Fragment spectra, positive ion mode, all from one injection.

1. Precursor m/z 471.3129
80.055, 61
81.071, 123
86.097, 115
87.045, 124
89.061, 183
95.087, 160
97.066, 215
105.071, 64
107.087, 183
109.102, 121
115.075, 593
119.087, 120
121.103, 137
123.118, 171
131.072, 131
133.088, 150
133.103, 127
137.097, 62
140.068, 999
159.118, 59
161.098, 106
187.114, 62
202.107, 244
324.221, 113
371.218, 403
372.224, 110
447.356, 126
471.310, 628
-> Fragments with one fitting formula: 137.097 C9H13O+, 121.103 C9H13+, 119.087 C9H11+, 109.102 C8H13+, 107.087 C8H11+, 105.071 C8H9+, 97.066 C6H9O+, 95.087 C7H11+, 89.061 C4H9O2+, 87.045 C4H7O2+, 86.097 C5H12N+, 81.071 C6H9+. Possible markers: 89.061 (polyethylene glycol unit). RT = 3.7 min

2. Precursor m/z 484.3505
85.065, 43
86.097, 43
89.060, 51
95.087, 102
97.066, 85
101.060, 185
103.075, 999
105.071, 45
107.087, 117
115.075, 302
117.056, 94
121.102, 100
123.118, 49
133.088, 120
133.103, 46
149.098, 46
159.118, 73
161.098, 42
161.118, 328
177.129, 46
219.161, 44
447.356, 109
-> Fragments with one fitting formula: 159.118 C12H15+, 121.102 C9H13+, 107.087 C8H11+, 95.087 C7H11+, 89.060 C4H9O2+. RT = 3.7 min

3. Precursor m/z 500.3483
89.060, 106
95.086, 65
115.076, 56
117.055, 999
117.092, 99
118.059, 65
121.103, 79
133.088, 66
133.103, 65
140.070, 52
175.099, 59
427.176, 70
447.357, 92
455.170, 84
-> Fragments with one fitting formula: 117.055 C5H9O3+, 115.076 C6H11O2+, 95.086 C7H11+, 89.060 C4H9O2+. RT = 3.7 min

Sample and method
Sample origin: Zea mays
MS platform: Q-Exactive
Preparation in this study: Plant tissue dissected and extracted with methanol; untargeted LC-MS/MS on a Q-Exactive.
Material: corn plant tissue
Extract: methanol
Treatment: untreated control
Data set: Corn-Bacillus Interaction V
Tags: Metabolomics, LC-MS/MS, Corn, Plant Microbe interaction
